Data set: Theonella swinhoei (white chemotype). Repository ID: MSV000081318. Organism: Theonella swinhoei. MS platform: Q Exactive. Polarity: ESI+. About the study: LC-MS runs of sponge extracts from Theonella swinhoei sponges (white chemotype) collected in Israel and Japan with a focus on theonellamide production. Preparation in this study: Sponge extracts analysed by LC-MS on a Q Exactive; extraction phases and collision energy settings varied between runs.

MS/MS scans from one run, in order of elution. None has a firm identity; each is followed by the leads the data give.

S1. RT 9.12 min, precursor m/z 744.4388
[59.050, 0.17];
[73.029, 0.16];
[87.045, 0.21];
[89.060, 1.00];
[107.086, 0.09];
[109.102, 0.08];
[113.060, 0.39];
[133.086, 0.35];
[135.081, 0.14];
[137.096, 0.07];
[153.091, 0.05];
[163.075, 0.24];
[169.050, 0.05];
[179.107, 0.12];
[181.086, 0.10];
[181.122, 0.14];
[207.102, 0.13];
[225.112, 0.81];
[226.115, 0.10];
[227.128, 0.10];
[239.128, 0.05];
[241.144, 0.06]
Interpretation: Fragments with one fitting formula: 113.060 C6H9O2+, 109.102 C8H13+, 107.086 C8H11+, 89.060 C4H9O2+, 87.045 C4H7O2+, 73.029 C3H5O2+, 59.050 C3H7O+. Often a marker: 89.060 (polyethylene glycol unit); isomers are possible.

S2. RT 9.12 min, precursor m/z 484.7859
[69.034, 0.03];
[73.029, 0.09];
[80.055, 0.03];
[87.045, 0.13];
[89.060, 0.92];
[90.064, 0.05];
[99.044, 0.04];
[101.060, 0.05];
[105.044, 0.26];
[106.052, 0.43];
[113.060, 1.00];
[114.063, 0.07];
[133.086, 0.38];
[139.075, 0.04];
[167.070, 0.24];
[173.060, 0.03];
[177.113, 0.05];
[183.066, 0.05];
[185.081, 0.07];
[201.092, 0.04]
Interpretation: Fragments with one fitting formula: 113.060 C6H9O2+, 89.060 C4H9O2+, 87.045 C4H7O2+, 73.029 C3H5O2+. Often a marker: 89.060 (polyethylene glycol unit); isomers are possible.

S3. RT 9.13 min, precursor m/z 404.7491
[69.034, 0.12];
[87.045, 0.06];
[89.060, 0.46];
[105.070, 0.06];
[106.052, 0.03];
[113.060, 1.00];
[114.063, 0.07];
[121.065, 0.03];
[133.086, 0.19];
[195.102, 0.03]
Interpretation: Fragments with one fitting formula: 113.060 C6H9O2+, 105.070 C8H9+, 89.060 C4H9O2+, 87.045 C4H7O2+, 69.034 C4H5O+. Often a marker: 89.060 (polyethylene glycol unit); isomers are possible.

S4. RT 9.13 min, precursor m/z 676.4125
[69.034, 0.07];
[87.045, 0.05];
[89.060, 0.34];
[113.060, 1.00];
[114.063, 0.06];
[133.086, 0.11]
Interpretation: Fragments with one fitting formula: 113.060 C6H9O2+, 89.060 C4H9O2+, 87.045 C4H7O2+, 69.034 C4H5O+. Often a marker: 89.060 (polyethylene glycol unit); isomers are possible.

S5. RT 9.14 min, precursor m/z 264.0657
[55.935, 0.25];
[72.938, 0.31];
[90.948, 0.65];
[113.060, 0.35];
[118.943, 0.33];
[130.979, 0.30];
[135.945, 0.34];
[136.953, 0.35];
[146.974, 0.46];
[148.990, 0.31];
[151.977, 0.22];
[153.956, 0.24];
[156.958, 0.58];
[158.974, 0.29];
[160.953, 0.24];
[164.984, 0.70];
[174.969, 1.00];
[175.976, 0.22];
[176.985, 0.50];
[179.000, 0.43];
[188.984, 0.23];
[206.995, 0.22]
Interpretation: Reads as iron adduct ion (FeC10H19NO2Na+). (p = 0.87)

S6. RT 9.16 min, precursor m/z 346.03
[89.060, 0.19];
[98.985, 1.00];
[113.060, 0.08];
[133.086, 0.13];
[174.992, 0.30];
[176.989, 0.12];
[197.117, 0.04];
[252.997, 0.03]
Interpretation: Fragments with one fitting formula: 113.060 C6H9O2+, 89.060 C4H9O2+. Often a marker: 89.060 (polyethylene glycol unit); isomers are possible.

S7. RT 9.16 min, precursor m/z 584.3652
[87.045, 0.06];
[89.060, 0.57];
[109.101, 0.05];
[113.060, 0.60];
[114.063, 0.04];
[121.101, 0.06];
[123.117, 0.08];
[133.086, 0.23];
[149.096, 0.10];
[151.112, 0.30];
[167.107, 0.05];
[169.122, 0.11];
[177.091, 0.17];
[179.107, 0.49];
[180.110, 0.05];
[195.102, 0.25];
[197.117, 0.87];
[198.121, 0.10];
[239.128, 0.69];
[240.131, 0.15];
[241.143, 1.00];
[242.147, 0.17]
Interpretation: Fragments with one fitting formula: 123.117 C9H15+, 121.101 C9H13+, 113.060 C6H9O2+, 89.060 C4H9O2+, 87.045 C4H7O2+. Often a marker: 89.060 (polyethylene glycol unit); isomers are possible.

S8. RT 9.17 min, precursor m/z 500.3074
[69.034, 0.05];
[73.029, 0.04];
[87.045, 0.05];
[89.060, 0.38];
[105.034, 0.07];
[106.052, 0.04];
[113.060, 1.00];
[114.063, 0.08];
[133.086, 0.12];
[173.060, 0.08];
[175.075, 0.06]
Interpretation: Fragments with one fitting formula: 113.060 C6H9O2+, 89.060 C4H9O2+. Often a marker: 89.060 (polyethylene glycol unit); isomers are possible.

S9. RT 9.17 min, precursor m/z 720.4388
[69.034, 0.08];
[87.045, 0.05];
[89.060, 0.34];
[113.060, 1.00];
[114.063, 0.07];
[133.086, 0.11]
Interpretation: Fragments with one fitting formula: 113.060 C6H9O2+, 89.060 C4H9O2+, 87.045 C4H7O2+, 69.034 C4H5O+. Often a marker: 89.060 (polyethylene glycol unit); isomers are possible.

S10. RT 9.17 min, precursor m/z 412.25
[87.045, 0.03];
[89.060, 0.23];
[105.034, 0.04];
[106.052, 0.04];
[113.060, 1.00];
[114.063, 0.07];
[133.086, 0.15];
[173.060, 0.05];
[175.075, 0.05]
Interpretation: Fragments with one fitting formula: 113.060 C6H9O2+, 89.060 C4H9O2+. Often a marker: 89.060 (polyethylene glycol unit); isomers are possible.

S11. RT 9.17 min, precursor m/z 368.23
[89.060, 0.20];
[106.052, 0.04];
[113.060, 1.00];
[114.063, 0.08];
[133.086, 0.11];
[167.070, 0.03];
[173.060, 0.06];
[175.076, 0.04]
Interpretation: Fragments with one fitting formula: 113.060 C6H9O2+, 89.060 C4H9O2+. Often a marker: 89.060 (polyethylene glycol unit); isomers are possible.

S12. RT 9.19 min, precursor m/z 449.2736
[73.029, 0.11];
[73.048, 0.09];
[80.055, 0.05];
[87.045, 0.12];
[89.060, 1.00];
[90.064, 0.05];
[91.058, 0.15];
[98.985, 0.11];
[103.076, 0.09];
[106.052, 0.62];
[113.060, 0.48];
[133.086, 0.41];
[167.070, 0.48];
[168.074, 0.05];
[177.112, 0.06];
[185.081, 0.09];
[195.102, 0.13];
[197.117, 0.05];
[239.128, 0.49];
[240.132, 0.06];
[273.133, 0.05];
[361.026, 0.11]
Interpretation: Fragments with one fitting formula: 113.060 C6H9O2+, 103.076 C5H11O2+, 89.060 C4H9O2+, 87.045 C4H7O2+, 73.029 C3H5O2+. Often a marker: 89.060 (polyethylene glycol unit); isomers are possible.

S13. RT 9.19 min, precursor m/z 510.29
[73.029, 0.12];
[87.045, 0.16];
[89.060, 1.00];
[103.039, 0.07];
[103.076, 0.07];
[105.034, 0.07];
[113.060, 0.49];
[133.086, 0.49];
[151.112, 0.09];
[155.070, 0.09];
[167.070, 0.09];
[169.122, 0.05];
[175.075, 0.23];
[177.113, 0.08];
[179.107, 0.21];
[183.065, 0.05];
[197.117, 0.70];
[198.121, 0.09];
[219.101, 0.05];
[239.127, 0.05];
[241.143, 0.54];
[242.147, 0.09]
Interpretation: Fragments with one fitting formula: 113.060 C6H9O2+, 103.076 C5H11O2+, 103.039 C4H7O3+, 89.060 C4H9O2+, 87.045 C4H7O2+, 73.029 C3H5O2+. Often a marker: 89.060 (polyethylene glycol unit); isomers are possible.

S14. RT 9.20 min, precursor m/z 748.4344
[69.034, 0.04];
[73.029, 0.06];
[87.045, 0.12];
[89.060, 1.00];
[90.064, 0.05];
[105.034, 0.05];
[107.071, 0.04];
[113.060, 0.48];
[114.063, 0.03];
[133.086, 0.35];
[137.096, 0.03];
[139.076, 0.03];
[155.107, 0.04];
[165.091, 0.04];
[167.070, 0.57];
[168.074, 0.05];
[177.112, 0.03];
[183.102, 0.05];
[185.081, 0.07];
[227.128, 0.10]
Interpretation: Fragments with one fitting formula: 113.060 C6H9O2+, 89.060 C4H9O2+, 87.045 C4H7O2+, 73.029 C3H5O2+. Often a marker: 89.060 (polyethylene glycol unit); isomers are possible.

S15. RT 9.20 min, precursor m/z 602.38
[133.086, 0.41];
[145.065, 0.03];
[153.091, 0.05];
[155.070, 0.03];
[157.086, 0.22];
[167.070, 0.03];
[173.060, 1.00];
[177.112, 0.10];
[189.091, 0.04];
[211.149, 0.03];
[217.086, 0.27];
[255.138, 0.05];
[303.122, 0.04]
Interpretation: Not annotated.

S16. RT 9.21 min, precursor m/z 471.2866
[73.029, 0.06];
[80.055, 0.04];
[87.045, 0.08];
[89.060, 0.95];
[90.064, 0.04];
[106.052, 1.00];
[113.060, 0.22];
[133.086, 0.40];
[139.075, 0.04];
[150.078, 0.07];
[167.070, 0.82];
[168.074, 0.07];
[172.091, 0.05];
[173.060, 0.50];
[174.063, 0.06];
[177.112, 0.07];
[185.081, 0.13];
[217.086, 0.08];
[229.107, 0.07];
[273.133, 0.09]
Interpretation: Fragments with one fitting formula: 150.078 C6H8N5+, 113.060 C6H9O2+, 89.060 C4H9O2+, 87.045 C4H7O2+, 73.029 C3H5O2+. Often a marker: 89.060 (polyethylene glycol unit); isomers are possible.

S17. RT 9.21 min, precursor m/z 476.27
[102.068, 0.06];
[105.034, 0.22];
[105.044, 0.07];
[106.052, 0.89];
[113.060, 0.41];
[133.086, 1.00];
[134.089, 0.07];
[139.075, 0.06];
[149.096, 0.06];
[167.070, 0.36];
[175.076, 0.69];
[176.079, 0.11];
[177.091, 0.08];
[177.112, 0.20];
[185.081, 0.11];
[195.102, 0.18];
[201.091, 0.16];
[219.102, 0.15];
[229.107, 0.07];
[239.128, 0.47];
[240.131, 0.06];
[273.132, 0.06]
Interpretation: Fragments with one fitting formula: 113.060 C6H9O2+.

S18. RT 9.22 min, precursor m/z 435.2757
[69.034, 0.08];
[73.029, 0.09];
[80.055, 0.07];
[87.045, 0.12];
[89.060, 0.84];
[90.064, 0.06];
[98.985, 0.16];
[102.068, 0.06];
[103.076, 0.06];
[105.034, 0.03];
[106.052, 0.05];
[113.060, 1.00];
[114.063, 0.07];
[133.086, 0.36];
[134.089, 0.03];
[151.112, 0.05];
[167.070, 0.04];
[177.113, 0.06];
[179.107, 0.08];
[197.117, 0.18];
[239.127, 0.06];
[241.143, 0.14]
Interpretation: Fragments with one fitting formula: 113.060 C6H9O2+, 103.076 C5H11O2+, 89.060 C4H9O2+, 87.045 C4H7O2+, 73.029 C3H5O2+, 69.034 C4H5O+. Often a marker: 89.060 (polyethylene glycol unit); isomers are possible.

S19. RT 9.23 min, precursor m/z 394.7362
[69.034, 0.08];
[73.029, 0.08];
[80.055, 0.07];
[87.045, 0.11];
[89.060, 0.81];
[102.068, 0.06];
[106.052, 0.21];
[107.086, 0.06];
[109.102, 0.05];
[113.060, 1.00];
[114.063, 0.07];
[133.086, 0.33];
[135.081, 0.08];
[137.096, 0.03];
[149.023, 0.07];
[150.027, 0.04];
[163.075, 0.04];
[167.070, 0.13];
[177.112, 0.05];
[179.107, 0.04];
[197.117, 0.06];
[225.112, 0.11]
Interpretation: Fragments with one fitting formula: 113.060 C6H9O2+, 109.102 C8H13+, 107.086 C8H11+, 89.060 C4H9O2+, 87.045 C4H7O2+, 73.029 C3H5O2+, 69.034 C4H5O+. Often a marker: 89.060 (polyethylene glycol unit); isomers are possible.

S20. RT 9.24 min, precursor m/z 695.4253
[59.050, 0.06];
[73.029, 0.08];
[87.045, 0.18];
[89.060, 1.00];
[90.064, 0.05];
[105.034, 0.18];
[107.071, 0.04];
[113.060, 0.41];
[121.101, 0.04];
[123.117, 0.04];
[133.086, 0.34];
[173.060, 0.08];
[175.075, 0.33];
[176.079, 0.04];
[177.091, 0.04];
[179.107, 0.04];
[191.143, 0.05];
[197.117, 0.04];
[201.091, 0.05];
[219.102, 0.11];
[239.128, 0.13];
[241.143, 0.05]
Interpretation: Fragments with one fitting formula: 113.060 C6H9O2+, 89.060 C4H9O2+, 87.045 C4H7O2+, 73.029 C3H5O2+, 59.050 C3H7O+. Often a marker: 89.060 (polyethylene glycol unit); isomers are possible.

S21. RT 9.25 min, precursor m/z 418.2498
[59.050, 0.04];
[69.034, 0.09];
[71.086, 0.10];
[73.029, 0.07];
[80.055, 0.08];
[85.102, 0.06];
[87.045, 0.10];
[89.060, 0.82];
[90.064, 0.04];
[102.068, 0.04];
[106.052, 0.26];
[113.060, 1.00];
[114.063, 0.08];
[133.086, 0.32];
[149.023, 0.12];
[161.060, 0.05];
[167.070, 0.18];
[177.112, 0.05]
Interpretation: Fragments with one fitting formula: 113.060 C6H9O2+, 89.060 C4H9O2+, 87.045 C4H7O2+, 85.102 C6H13+, 73.029 C3H5O2+, 71.086 C5H11+, 69.034 C4H5O+. Often a marker: 89.060 (polyethylene glycol unit); isomers are possible.

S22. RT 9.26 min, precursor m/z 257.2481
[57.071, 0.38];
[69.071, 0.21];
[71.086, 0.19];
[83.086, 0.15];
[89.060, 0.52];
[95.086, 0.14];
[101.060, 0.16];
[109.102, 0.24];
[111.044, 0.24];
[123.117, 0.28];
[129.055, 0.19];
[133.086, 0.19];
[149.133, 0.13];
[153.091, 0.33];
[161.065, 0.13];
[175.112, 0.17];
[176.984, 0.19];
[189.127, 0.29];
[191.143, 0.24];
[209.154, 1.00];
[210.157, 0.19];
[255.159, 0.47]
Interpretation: Fragments with one fitting formula: 101.060 C5H9O2+, 89.060 C4H9O2+, 83.086 C6H11+, 71.086 C5H11+, 69.071 C5H9+, 57.071 C4H9+. Often a marker: 89.060 (polyethylene glycol unit); isomers are possible.
